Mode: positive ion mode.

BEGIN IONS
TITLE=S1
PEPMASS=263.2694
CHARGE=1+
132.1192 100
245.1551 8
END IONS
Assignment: Tentative composition C14H35N2O2+. A better scan would help confirm this. Some main peaks are unassigned, so the spectrum may be mixed. Observed at 25.0 min.

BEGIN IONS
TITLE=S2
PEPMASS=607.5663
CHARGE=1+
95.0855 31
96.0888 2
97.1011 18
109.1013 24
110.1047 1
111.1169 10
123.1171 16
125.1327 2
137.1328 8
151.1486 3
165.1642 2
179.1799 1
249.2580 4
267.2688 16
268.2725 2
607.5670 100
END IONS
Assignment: Composition C39H75O4+; not identified further. Likely class: Glycerolipids. Observed at 25.1 min.
Peak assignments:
- 607.5670: precursor
- 267.2688: C18H35O+
- 249.2580: C18H33+
- 179.1799: C13H23+
- 165.1642: C12H21+
- 151.1486: C11H19+
- 137.1328: C10H17+
- 125.1327: C9H17+
- 123.1171: C9H15+
- 111.1169: C8H15+
- 109.1013: C8H13+
- 97.1011: C7H13+
- 95.0855: C7H11+

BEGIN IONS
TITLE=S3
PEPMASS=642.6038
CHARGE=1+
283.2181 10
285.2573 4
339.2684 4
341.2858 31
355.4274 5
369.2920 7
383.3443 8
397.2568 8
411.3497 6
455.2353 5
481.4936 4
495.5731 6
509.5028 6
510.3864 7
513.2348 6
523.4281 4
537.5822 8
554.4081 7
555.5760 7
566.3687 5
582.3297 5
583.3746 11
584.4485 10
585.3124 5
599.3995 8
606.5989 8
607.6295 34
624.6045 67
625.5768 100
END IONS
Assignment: Composition C39H80NO5+; not identified further. Observed at 25.1 min.

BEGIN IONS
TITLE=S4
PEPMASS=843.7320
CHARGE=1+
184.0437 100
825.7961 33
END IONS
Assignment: Tentative composition C49H100N2O6P+. A better scan would help confirm this. Observed at 25.1 min.

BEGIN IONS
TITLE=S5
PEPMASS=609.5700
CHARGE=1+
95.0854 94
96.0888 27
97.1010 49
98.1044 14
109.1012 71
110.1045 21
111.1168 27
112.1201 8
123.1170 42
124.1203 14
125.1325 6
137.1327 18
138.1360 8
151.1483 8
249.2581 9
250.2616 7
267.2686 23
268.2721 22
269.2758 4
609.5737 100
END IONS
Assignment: Low-mass fragments fit 151.1483 C11H19+, 137.1327 C10H17+, 125.1325 C9H17+, 123.1170 C9H15+, 111.1168 C8H15+, 109.1012 C8H13+, 97.1010 C7H13+, 95.0854 C7H11+. No confident formula. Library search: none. Observed at 25.1 min.

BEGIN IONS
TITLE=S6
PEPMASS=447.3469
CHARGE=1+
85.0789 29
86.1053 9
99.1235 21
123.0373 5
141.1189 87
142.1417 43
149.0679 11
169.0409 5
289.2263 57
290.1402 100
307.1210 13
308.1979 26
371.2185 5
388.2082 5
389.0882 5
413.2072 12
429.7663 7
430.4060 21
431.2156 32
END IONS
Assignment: Tentative composition C28H47O4+. A better scan would help confirm this. Some main peaks are unassigned, so the spectrum may be mixed. Observed at 25.2 min.

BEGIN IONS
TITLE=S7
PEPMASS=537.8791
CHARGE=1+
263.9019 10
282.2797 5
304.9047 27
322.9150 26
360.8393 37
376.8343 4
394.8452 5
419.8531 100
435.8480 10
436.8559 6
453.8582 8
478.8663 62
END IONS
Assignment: Reads as inorganic or metal-containing ion. Observed at 25.2 min.

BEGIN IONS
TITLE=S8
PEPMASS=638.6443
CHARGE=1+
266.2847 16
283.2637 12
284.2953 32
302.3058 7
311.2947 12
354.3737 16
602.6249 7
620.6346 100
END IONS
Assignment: Likely the lipid Cer 41:0;O2 (C41H83NO3, [M+H]+). Observed at 25.2 min.
Peak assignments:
- 620.6346: C41H82NO2+ loss of H2O
- 602.6249: C41H80NO+ loss of 2 H2O
- 354.3737: C23H48NO+
- 311.2947: C20H39O2+
- 302.3058: C18H40NO2+
- 284.2953: C18H38NO+
- 283.2637: C18H35O2+
- 266.2847: C18H36N+

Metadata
Organism: Homo sapiens
Instrument: LTQ Velos ETD
Study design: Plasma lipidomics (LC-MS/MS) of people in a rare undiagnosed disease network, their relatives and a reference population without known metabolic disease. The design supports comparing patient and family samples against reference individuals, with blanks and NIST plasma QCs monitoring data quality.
Method: LC-MS/MS lipidomics positive mode
Material: blood plasma
Clinical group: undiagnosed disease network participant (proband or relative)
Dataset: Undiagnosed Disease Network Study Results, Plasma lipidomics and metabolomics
